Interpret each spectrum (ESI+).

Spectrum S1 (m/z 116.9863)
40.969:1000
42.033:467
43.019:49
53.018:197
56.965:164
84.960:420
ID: Likely inorganic or metal-containing ion. RT = 17 s

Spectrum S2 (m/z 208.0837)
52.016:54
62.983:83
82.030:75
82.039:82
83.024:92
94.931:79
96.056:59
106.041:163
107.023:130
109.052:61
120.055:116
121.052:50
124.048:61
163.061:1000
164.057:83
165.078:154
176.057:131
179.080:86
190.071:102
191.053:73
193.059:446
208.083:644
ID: Losses from the precursor: H2O to 190.071, CH4O to 176.057, HNCO to 165.078, CH3NO to 163.061. Candidate ion formulas, none certain: C8H10N5O2+ (score 0.81, explains 85%). If right, neutral C8H9N5O2, [M+H]+. Under C8H10N5O2+: main product ions: 190.071 C8H8N5O+, 176.057 C7H6N5O+, 165.078 C7H9N4O+, 164.057 C6H6N5O+, 163.061 C7H7N4O+, 120.055 C6H6N3+, 107.023 C5H3N2O+, 96.056 C4H6N3+, 83.024 C3H3N2O+, 82.039 C3H4N3+, 82.030 C4H4NO+, 52.016 C3H2N+. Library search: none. RT = 24 s

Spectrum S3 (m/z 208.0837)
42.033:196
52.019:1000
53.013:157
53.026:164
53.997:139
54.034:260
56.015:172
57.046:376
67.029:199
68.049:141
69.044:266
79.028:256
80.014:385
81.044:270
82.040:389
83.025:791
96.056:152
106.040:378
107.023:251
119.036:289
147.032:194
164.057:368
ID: Low-mass fragments fit 83.025 C3H3N2O+, 69.044 C3H5N2+, 67.029 C3H3N2+, 57.046 C2H5N2+, 54.034 C3H4N+, 53.013 C2HN2+, 52.019 C3H2N+, 42.033 C2H4N+. Candidate ion formulas, none certain: C8H10N5O2+ (score 0.37, explains 96%). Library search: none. RT = 24 s

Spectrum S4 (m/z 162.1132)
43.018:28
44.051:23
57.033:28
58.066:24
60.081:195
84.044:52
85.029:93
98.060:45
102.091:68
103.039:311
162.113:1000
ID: Composition C7H16NO3+; not identified further. Class: Organonitrogen compounds. A better scan would help confirm this. RT = 25 s.
Fragment ions: 162.113 C7H16NO3+ precursor; 103.039 C4H7O3+ (loss of C3H9N); 102.091 C5H12NO+ (loss of C2H4O2); 98.060 C5H8NO+ (loss of C2H8O2); 85.029 C4H5O2+ (loss of C3H11NO); 84.044 C4H6NO+ (loss of C3H10O2); 60.081 C3H10N+; 58.066 C3H8N+; 57.033 C3H5O+; 43.018 C2H3O+

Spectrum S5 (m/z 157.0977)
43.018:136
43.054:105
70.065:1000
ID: C7H13N2O2+; most likely C7H12N2O2 as [M+H]+. No structure assigned. RT = 26 s.
Fragment ions: 70.065 C4H8N+ (loss of C3H5NO2); 43.054 C3H7+; 43.018 C2H3O+
Structure candidates for C7H12N2O2 [M+H]+, most likely first: CC(=O)NC1CCCNC1=O 0.07; 1-acetylpyrrolidine-2-carboxamide, CC(=O)N1CCCC1C(N)=O 0.04; something else 0.89

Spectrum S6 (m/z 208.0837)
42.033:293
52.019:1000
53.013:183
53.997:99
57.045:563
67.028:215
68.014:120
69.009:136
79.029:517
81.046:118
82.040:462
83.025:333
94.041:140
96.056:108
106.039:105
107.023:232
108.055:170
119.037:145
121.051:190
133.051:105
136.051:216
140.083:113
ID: Losses from the precursor: C2H5NO2 to 133.051. Low-mass fragments fit 83.025 C3H3N2O+, 81.046 C4H5N2+, 69.009 C2HN2O+, 67.028 C3H3N2+, 57.045 C2H5N2+, 53.013 C2HN2+, 52.019 C3H2N+, 42.033 C2H4N+. Candidate ion formulas, none certain: C8H10N5O2+ (score 0.33, explains 100%). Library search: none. RT = 27 s

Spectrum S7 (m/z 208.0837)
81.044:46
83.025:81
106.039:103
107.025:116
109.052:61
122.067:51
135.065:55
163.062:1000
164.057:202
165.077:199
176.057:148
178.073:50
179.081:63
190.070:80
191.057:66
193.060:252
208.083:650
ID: Losses from the precursor: CH4O to 176.057, HNCO to 165.077, CH3NO to 163.062. Candidate ion formulas, none certain: C8H10N5O2+ (score 0.90, explains 94%). If right, neutral C8H9N5O2, [M+H]+. Under C8H10N5O2+: fragment formulas: 191.057 C8H7N4O2+, 190.070 C8H8N5O+, 178.073 C7H8N5O+, 176.057 C7H6N5O+, 165.077 C7H9N4O+, 164.057 C6H6N5O+, 163.062 C7H7N4O+, 135.065 C6H7N4+, 107.025 C5H3N2O+, 106.039 C5H4N3+, 83.025 C3H3N2O+, 81.044 C4H5N2+. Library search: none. RT = 28 s

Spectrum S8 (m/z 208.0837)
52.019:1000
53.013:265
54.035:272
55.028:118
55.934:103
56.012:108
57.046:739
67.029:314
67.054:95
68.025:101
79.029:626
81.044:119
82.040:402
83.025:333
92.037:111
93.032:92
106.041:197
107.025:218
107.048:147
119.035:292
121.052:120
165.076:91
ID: Low-mass fragments fit 83.025 C3H3N2O+, 67.029 C3H3N2+, 57.046 C2H5N2+, 56.012 C2H2NO+, 55.028 C2H3N2+, 54.035 C3H4N+, 53.013 C2HN2+, 52.019 C3H2N+. Candidate ion formulas, none certain: C8H10N5O2+ (score 0.40, explains 97%). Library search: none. RT = 28 s

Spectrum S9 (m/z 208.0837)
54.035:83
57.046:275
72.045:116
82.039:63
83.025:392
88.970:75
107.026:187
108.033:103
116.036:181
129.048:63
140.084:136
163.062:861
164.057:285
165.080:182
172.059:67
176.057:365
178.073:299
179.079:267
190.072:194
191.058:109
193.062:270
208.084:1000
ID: Losses from the precursor: H2O to 190.072, CH2O to 178.073, CH4O to 176.057, CH3NO to 163.062. Low-mass fragments fit 83.025 C3H3N2O+, 72.045 C3H6NO+, 57.046 C2H5N2+, 54.035 C3H4N+. Candidate ion formulas, none certain: C8H10N5O2+ (score 0.15, explains 75%). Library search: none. RT = 30 s

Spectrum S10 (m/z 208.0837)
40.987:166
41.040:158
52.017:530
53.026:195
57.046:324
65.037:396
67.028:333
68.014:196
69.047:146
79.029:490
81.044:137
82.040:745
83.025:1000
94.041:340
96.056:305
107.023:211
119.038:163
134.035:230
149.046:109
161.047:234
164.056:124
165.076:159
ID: Losses from the precursor: HNCO to 165.076. Low-mass fragments fit 83.025 C3H3N2O+, 67.028 C3H3N2+, 57.046 C2H5N2+, 52.017 C3H2N+, 41.040 C3H5+. Candidate ion formulas, none certain: C8H10N5O2+ (score 0.34, explains 93%). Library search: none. RT = 31 s

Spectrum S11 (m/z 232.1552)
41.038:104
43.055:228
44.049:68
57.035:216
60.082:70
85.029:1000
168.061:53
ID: Composition C11H22NO4+; not identified further. Class: Fatty Acyls. A better scan would help confirm this. RT = 32 s.
Fragment ions: 85.029 C4H5O2+; 60.082 C3H10N+; 57.035 C3H5O+; 44.049 C2H6N+; 43.055 C3H7+; 41.038 C3H5+

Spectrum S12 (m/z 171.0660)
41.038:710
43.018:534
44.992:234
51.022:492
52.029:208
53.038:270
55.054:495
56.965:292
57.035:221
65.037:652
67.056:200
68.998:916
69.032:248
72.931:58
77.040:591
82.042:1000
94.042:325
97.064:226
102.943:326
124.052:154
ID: C8H11O4+; most likely C8H10O4 as [M+H]+. No structure assigned. A better scan would help confirm this. RT = 55 s.
Fragment ions: 97.064 C6H9O+ (loss of C2H2O3); 77.040 C6H5+ (loss of C2H6O4); 69.032 C4H5O+; 68.998 C3HO2+; 67.056 C5H7+; 65.037 C5H5+; 57.035 C3H5O+; 55.054 C4H7+; 53.038 C4H5+; 51.022 C4H3+; 43.018 C2H3O+; 41.038 C3H5+
Structure candidates for C8H10O4 [M+H]+, most likely first: 5-(hydroxymethyl)-4-methoxy-6-methylpyran-2-one, COc1cc(=O)oc(C)c1CO 0.17; Pyrenocine R, COc1cc(=O)oc(CO)c1C 0.04; 5-hydroxy-4-methoxy-5-prop-1-en-2-ylfuran-2-one, C=C(C)C1(O)OC(=O)C=C1OC 0.04; something else 0.75

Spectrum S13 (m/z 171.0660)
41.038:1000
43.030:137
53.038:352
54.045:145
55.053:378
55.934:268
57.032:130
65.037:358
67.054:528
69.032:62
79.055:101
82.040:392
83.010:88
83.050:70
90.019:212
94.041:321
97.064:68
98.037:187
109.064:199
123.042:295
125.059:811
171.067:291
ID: C8H11O4+; most likely C8H10O4 as [M+H]+. No structure assigned. RT = 57 s.
Fragment ions: 171.067 C8H11O4+ precursor; 125.059 C7H9O2+ (loss of CH2O2); 123.042 C7H7O2+ (loss of CH4O2); 109.064 C7H9O+ (loss of CH2O3); 97.064 C6H9O+ (loss of C2H2O3); 83.050 C5H7O+ (loss of C3H4O3); 79.055 C6H7+ (loss of C2H4O4); 69.032 C4H5O+; 67.054 C5H7+; 65.037 C5H5+; 57.032 C3H5O+; 55.053 C4H7+; 53.038 C4H5+; 41.038 C3H5+
Structure candidates for C8H10O4 [M+H]+, most likely first: Penicillic acid, C=C(C)C(=O)C(=CC(=O)O)OC 0.10; Xylaripyrone A, COc1cc(CO)oc(=O)c1C 0.06; Pyrenocine R, COc1cc(=O)oc(CO)c1C 0.05; something else 0.79

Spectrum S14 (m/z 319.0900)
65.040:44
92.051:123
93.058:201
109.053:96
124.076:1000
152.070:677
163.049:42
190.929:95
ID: Candidate ion formulas, none certain: C15H15N2O6+ (score 0.20, explains 84%); C8H20N2O9P+ (score 0.11, explains 87%). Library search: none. RT = 63 s

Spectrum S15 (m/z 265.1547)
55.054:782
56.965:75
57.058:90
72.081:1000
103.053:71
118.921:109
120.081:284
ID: Likely Phenylalanylvaline, CC(C)C(NC(=O)C(N)Cc1ccccc1)C(=O)O or a close isomer (C14H20N2O3, [M+H]+). Class: Carboxylic acids and derivatives. A better scan would help confirm this. RT = 75 s.
Fragment ions: 120.081 C8H10N+; 103.053 C8H7+; 72.081 C4H10N+; 55.054 C4H7+
Structure candidates for C14H20N2O3 [M+H]+, most likely first: Phenylalanylvaline, CC(C)C(NC(=O)C(N)Cc1ccccc1)C(=O)O 0.74; something else 0.26

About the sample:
Species: Penicillium manginii
MS platform: 6545 Q-TOF LC/MS
Run details: time: 11 days; extract: diluted in acetonitrile; genotype: wild type; medium: CY30; strain: 31230
Dataset: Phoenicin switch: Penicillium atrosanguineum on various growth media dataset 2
